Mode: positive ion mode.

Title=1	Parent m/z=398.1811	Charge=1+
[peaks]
  pk 74.0971 1.00 C4H12N+
  pk 218.2472 0.25
  pk 129.0549 0.12 C6H9O3+
  pk 317.1005 0.10
  pk 57.0706 0.09 C4H9+
  pk 211.1121 0.08 C15H15O+
  pk 317.1383 0.08 C18H21O5+ loss of CH7NO3
  pk 335.1094 0.08
  pk 345.1319 0.07
  pk 271.0958 0.07 C16H15O4+
  pk 96.0449 0.07 C5H6NO+
  pk 299.1282 0.07 C18H19O4+ loss of CH9NO4
  pk 197.1329 0.07 C15H17+
  pk 363.1024 0.07
  pk 271.1311 0.06
  pk 129.9033 0.06
  pk 303.3406 0.06
  pk 247.0955 0.06
  pk 273.3395 0.06
  pk 257.1165 0.06 C16H17O3+
  pk 363.1465 0.06
  pk 175.0758 0.06 C11H11O2+
  pk 285.1104 0.06
  pk 189.0902 0.06 C12H13O2+
  pk 95.0498 0.06 C6H7O+
  pk 229.1216 0.06 C15H17O2+
  pk 259.1331 0.05 C16H19O3+
  pk 239.1061 0.05 C16H15O2+
  pk 334.9413 0.05
END
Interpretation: Best ion formula, uncertain: C19H28NO8+. It comes off at 3.5 min.

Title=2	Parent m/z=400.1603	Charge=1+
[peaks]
  pk 74.0970 1.00 C4H12N+
  pk 73.0291 0.59 C3H5O2+
  pk 99.0445 0.57 C5H7O2+
  pk 103.0394 0.50 C4H7O3+
  pk 89.0603 0.29 C4H9O2+
  pk 113.0603 0.29 C6H9O2+
  pk 117.0548 0.28 C5H9O3+
  pk 59.0498 0.24 C3H7O+
  pk 103.0755 0.24 C5H11O2+
  pk 133.0858 0.22 C6H13O3+
  pk 131.0703 0.20 C6H11O3+
  pk 87.0444 0.20 C4H7O2+
  pk 121.0862 0.14 C5H13O3+
  pk 337.1278 0.13 C17H21O7+ loss of CH5NO2
  pk 319.1161 0.13
  pk 55.0185 0.13 C3H3O+
  pk 291.1232 0.12 C16H19O5+
  pk 301.1063 0.12
  pk 365.1207 0.11
  pk 273.1115 0.11 C16H17O4+
  pk 207.1226 0.11 C9H19O5+
  pk 283.1326 0.10
  pk 57.0705 0.10 C4H9+
  pk 383.1332 0.10 C18H23O9+ loss of NH3
  pk 147.0657 0.09 C6H11O4+
  pk 259.0954 0.08
  pk 400.1582 0.08 precursor
  pk 159.0802 0.08 C11H11O+
  pk 157.0856 0.08 C8H13O3+
  pk 301.1431 0.08
  pk 217.0847 0.08
  pk 149.0952 0.07
  pk 69.0342 0.07 C4H5O+
  pk 163.0757 0.07 C10H11O2+
  pk 169.1004 0.07 C13H13+
  pk 175.0963 0.07 C8H15O4+
END
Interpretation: Best ion formula, uncertain: C18H26NO9+. It comes off at 3.6 min.

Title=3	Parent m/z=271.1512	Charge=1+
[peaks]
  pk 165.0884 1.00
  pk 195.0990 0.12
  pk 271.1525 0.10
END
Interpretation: No confident match or formula. It comes off at 3.6 min.

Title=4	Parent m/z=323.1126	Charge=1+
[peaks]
  pk 74.0971 1.00
  pk 189.0911 0.26 C12H13O2+
  pk 231.1004 0.25
  pk 259.0956 0.25
  pk 217.0851 0.20
  pk 323.1106 0.19 precursor
  pk 161.0957 0.19 C11H13O+
  pk 259.1327 0.18
  pk 175.1109 0.18
  pk 305.1026 0.18 C16H17O6+ loss of H2O
  pk 203.1060 0.18 C13H15O2+
  pk 173.0959 0.17 C12H13O+
  pk 109.0650 0.16 C7H9O+
  pk 185.0958 0.15 C13H13O+
  pk 217.1217 0.15 C14H17O2+
  pk 69.0339 0.15 C4H5O+
  pk 157.1010 0.15 C12H13+
  pk 191.1058 0.14
  pk 145.1010 0.14 C11H13+
  pk 235.0957 0.14
  pk 241.1208 0.13
  pk 107.0855 0.13 C8H11+
  pk 175.0751 0.13 C11H11O2+
  pk 215.1061 0.13 C14H15O2+
  pk 143.0849 0.13 C11H11+
  pk 277.1057 0.12
  pk 57.0706 0.12 C4H9+
  pk 147.0801 0.12 C10H11O+
  pk 241.0860 0.12 C15H13O3+ loss of CH6O4
  pk 119.0855 0.12 C9H11+
  pk 245.1161 0.12
  pk 97.0648 0.12 C6H9O+
  pk 111.0442 0.12 C6H7O2+
  pk 177.0905 0.12 C11H13O2+
  pk 83.0494 0.11 C5H7O+
  pk 187.1115 0.11 C13H15O+
END
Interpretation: Best ion formula, uncertain: C16H19O7+. It comes off at 3.6 min.

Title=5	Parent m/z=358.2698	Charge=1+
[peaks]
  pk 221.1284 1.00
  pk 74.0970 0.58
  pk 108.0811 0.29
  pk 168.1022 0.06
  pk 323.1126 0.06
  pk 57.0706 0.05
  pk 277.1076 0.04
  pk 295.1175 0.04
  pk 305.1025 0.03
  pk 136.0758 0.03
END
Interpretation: Fragments with one fitting formula: 168.1022 C9H14NO2+, 108.0811 C7H10N+. It comes off at 3.6 min.

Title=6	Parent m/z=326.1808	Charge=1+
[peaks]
  pk 127.0754 1.00 C7H11O2+
  pk 59.0498 0.80 C3H7O+
  pk 131.0705 0.47 C6H11O3+
  pk 117.0550 0.35 C5H9O3+
  pk 103.0392 0.27 C4H7O3+
  pk 233.1384 0.22 C11H21O5+ loss of C2H7NO3
  pk 103.0757 0.18 C5H11O2+
  pk 74.0972 0.15
  pk 219.9726 0.11
  pk 83.0497 0.11 C5H7O+
  pk 101.0601 0.10 C5H9O2+
  pk 326.1762 0.08
  pk 55.0550 0.08 C4H7+
  pk 145.0860 0.06 C7H13O3+
  pk 89.0606 0.05 C4H9O2+
  pk 165.0738 0.04
  pk 245.1151 0.04
  pk 123.0801 0.04
  pk 291.1202 0.04
  pk 217.1201 0.03
  pk 159.1171 0.03
  pk 103.0824 0.03
  pk 63.0080 0.03
  pk 53.9819 0.03
  pk 142.0077 0.03
END
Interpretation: Likely formula C13H24O8 ([M+NH4]+, ion C13H28NO8+). This scan alone may not settle the call. It comes off at 3.7 min.

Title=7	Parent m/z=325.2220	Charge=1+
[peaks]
  pk 89.0602 1.00 C4H9O2+
  pk 133.0860 0.63 C6H13O3+
  pk 59.0499 0.22 C3H7O+
  pk 215.1064 0.19
  pk 219.2182 0.16
  pk 261.1120 0.15
  pk 219.1015 0.14
  pk 233.1166 0.13
  pk 173.0959 0.13 C12H13O+
  pk 145.1013 0.13 C11H13+
  pk 191.1065 0.12
  pk 161.0961 0.12 C11H13O+
  pk 187.1118 0.11
  pk 109.0651 0.11 C7H9O+
  pk 119.0855 0.11 C9H11+
  pk 83.0497 0.11 C5H7O+
  pk 177.0910 0.11 C11H13O2+
  pk 87.0444 0.10 C4H7O2+
  pk 175.1119 0.10 C12H15O+
  pk 149.0962 0.10 C10H13O+
  pk 163.0756 0.10 C10H11O2+
  pk 135.0807 0.10 C9H11O+
  pk 201.0912 0.10
  pk 123.0807 0.09 C8H11O+
  pk 93.0704 0.09 C7H9+
  pk 205.0848 0.09
  pk 97.0650 0.09 C6H9O+
  pk 189.0913 0.09
  pk 243.1044 0.08
  pk 147.0807 0.08 C10H11O+
  pk 105.0704 0.08 C8H9+
  pk 307.1192 0.08
  pk 74.0970 0.08
  pk 149.0599 0.08 C9H9O2+
  pk 297.1108 0.08
  pk 57.0342 0.08 C3H5O+
END
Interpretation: Likely formula C15H32O7 ([M+H]+, ion C15H33O7+). It comes off at 3.8 min.

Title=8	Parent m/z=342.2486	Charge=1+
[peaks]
  pk 133.0860 1.00 C6H13O3+
  pk 89.0602 0.83 C4H9O2+
  pk 74.0971 0.51
  pk 59.0498 0.22 C3H7O+
  pk 307.1163 0.15
  pk 232.0981 0.14
  pk 215.1058 0.14
  pk 289.1069 0.13
  pk 261.1134 0.12
  pk 57.0703 0.10 C4H9+
  pk 303.3346 0.10
  pk 324.0912 0.09
  pk 265.1468 0.08
  pk 191.1069 0.07
  pk 233.1175 0.07
  pk 149.0597 0.07 C9H9O2+
  pk 95.0492 0.07 C6H7O+
  pk 239.0912 0.07
  pk 287.8360 0.06
  pk 145.1006 0.06 C11H13+
  pk 121.1007 0.06 C9H13+
  pk 111.1393 0.06
  pk 157.1020 0.05 C12H13+
END
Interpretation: Best ion formula, uncertain: C15H36NO7+. Likely class: Organooxygen compounds. This scan alone may not settle the call. It comes off at 3.8 min.

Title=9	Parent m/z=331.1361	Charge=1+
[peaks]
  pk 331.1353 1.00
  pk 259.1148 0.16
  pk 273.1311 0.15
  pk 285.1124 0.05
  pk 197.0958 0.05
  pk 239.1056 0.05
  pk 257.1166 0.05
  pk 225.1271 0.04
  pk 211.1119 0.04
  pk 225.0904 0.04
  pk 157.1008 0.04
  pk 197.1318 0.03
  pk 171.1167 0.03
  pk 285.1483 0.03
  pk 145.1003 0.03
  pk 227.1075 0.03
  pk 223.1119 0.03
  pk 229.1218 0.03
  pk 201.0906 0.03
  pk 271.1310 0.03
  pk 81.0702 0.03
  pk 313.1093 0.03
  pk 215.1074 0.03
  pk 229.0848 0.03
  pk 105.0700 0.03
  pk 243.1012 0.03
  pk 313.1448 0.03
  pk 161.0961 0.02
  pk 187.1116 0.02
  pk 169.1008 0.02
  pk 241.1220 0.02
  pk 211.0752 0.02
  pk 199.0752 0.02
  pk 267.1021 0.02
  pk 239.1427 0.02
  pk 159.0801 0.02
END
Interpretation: Composition C13H24NaO8+; not identified further. Another ion of the same compound would help confirm this. It comes off at 3.8 min.

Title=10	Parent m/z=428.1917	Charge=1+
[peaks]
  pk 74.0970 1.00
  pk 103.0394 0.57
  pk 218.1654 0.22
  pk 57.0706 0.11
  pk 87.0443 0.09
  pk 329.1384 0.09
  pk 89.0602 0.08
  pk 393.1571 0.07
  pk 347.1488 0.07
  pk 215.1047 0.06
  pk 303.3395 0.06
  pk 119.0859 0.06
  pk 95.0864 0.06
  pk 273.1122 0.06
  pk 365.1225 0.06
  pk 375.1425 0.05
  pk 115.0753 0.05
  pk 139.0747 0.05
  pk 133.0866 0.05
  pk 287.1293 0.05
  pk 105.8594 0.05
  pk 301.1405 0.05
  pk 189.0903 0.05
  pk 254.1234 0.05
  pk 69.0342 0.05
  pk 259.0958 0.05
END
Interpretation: Fragments with one fitting formula: 119.0859 C9H11+, 115.0753 C6H11O2+, 103.0394 C4H7O3+, 89.0602 C4H9O2+, 87.0443 C4H7O2+. It comes off at 3.8 min.

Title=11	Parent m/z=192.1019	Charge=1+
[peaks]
  pk 192.1015 1.00 precursor
  pk 148.0756 0.37 C9H10NO+ loss of C2H4O
  pk 174.0549 0.10
  pk 177.0417 0.09
  pk 164.1069 0.09 C10H14NO+ loss of CO
  pk 136.0751 0.06 C8H10NO+ loss of C3H4O
  pk 95.0860 0.06 C7H11+ loss of C4H3NO2
  pk 108.0889 0.04
  pk 174.0912 0.04 C11H12NO+ loss of H2O
  pk 164.0701 0.04 C9H10NO2+ loss of C2H4
  pk 169.0347 0.03
  pk 131.0491 0.03 C9H7O+ loss of C2H7NO
  pk 111.9326 0.03
  pk 93.0701 0.03 C7H9+ loss of C4H5NO2
END
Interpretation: Composition C11H14NO2+; not identified further. This scan alone may not settle the call. It comes off at 3.9 min.

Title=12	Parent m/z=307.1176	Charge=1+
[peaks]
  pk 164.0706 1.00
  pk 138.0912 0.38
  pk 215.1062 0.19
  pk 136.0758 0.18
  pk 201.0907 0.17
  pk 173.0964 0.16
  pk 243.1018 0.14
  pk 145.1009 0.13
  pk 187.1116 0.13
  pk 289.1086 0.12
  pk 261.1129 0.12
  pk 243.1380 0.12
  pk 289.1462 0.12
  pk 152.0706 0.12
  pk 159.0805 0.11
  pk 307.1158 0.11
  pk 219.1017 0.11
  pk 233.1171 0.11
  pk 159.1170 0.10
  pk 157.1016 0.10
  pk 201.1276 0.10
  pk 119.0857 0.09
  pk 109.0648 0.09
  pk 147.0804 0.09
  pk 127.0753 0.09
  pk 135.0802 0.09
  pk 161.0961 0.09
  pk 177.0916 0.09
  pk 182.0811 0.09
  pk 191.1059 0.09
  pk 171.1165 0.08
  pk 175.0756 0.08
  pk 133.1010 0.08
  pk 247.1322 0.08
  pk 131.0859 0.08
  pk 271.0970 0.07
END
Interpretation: Mass differences fit H2O to 289.1086, CH2O2 to 261.1129, CH2O2 + H2O to 243.1018, C2H2O3 to 233.1171. Fragments with one fitting formula: 159.1170 C12H15+, 157.1016 C12H13+, 152.0706 C8H10NO2+, 145.1009 C11H13+, 138.0912 C8H12NO+, 136.0758 C8H10NO+, 135.0802 C9H11O+, 133.1010 C10H13+, 131.0859 C10H11+, 127.0753 C7H11O2+, 119.0857 C9H11+, 109.0648 C7H9O+. Often a marker: 136.0758 (tyrosine immonium); isomers are possible. It comes off at 4.0 min.

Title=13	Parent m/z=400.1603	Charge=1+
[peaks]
  pk 74.0970 1.00
  pk 59.0498 0.36 C3H7O+
  pk 117.0549 0.34 C5H9O3+
  pk 103.0393 0.26 C4H7O3+
  pk 219.7540 0.22
  pk 89.0601 0.21 C4H9O2+
  pk 73.0291 0.18 C3H5O2+
  pk 365.1212 0.15
  pk 133.0863 0.13 C6H13O3+
  pk 301.1425 0.09
  pk 109.0649 0.09 C7H9O+
  pk 319.1162 0.09
  pk 199.1125 0.08 C14H15O+
  pk 337.1268 0.08
  pk 81.0703 0.08 C6H9+
  pk 151.0750 0.08 C9H11O2+
  pk 273.1120 0.08 C16H17O4+
  pk 291.1218 0.07
  pk 301.1075 0.07 C17H17O5+ loss of CH9NO4
  pk 347.1485 0.07
  pk 57.0705 0.07 C4H9+
  pk 229.1212 0.07
  pk 319.1548 0.07
  pk 215.1050 0.06
  pk 94.0802 0.06
  pk 173.0955 0.06 C12H13O+
  pk 99.0448 0.06 C5H7O2+
  pk 87.9053 0.05
END
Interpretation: Best ion formula, uncertain: C18H26NO9+. This spectrum alone may not be enough to confirm it. It comes off at 4.1 min.

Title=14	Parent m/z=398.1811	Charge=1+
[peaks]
  pk 74.0971 1.00 C4H12N+
  pk 219.1493 0.20
  pk 317.1376 0.17
  pk 299.1277 0.16 C18H19O4+ loss of CH9NO4
  pk 103.0396 0.13 C4H7O3+
  pk 345.1315 0.13
  pk 363.1439 0.12 C19H23O7+ loss of H2O + NH3
  pk 327.1222 0.12 C19H19O5+ loss of H9NO3
  pk 335.1483 0.11
  pk 187.1108 0.09
  pk 217.1221 0.08 C14H17O2+
  pk 57.0703 0.07 C4H9+
  pk 229.1214 0.07
  pk 109.0650 0.07 C7H9O+
  pk 271.1322 0.07 C17H19O3+
  pk 227.1420 0.07
  pk 227.1072 0.06
  pk 243.1379 0.06 C16H19O2+
  pk 159.1160 0.06
  pk 123.0799 0.06 C8H11O+
  pk 105.0701 0.06 C8H9+
  pk 69.0342 0.06 C4H5O+
  pk 164.9921 0.06
  pk 67.9853 0.06
END
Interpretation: Best ion formula, uncertain: C19H28NO8+. It comes off at 4.1 min.

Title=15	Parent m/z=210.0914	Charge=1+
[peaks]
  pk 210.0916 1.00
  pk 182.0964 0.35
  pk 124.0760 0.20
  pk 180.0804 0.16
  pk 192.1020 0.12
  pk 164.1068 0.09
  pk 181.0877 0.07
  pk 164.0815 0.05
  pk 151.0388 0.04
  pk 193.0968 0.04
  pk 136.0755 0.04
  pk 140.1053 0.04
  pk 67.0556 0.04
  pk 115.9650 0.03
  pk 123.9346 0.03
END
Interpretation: Composition C14H12NO+; not identified further. It comes off at 4.2 min.

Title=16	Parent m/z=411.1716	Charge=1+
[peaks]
  pk 112.1124 1.00 C7H14N+
  pk 74.0970 0.23 C4H12N+
  pk 219.2693 0.16
  pk 363.1658 0.09
  pk 123.0803 0.08 C8H11O+
  pk 111.0440 0.08 C6H7O2+
  pk 107.0856 0.07 C8H11+
  pk 213.1283 0.07 C15H17O+
  pk 189.0901 0.07
  pk 159.0805 0.07 C11H11O+
  pk 161.0958 0.07 C11H13O+
  pk 303.3233 0.06
  pk 203.1066 0.06 C13H15O2+
  pk 163.0750 0.06 C10H11O2+
  pk 135.0803 0.06 C9H11O+
  pk 171.1166 0.05 C13H15+
  pk 147.0806 0.05 C10H11O+
  pk 69.0340 0.05 C4H5O+
  pk 259.1329 0.05
  pk 119.0854 0.05 C9H11+
  pk 389.2260 0.05
  pk 133.0645 0.04 C9H9O+
  pk 157.1006 0.04 C12H13+
  pk 241.0839 0.04 C9H18ClO5+
  pk 173.0955 0.04 C12H13O+
  pk 84.9163 0.04
  pk 255.1050 0.04
END
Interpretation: Likely formula C17H31ClN2O5S ([M+H]+, ion C17H32ClN2O5S+). It comes off at 4.2 min.
Chance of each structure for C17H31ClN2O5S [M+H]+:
Pirlimycin, CCC1CCNC(C(=O)NC(C(C)Cl)C2OC(SC)C(O)C(O)C2O)C1 0.47
CCC1CC(C(=O)NC(C(C)Cl)C2OC(SC)C(O)C(O)C2O)N(C)C1 0.06
something else 0.47

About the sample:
Source given for the study: environmental samples
Instrument: Q Exactive HF
Study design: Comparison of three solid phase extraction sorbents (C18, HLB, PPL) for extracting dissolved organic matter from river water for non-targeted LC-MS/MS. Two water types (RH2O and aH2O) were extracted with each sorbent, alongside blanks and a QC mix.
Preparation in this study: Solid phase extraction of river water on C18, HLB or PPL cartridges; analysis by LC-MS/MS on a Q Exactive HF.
Material: river water dissolved organic matter
Extract: HLB solid phase extraction
Title: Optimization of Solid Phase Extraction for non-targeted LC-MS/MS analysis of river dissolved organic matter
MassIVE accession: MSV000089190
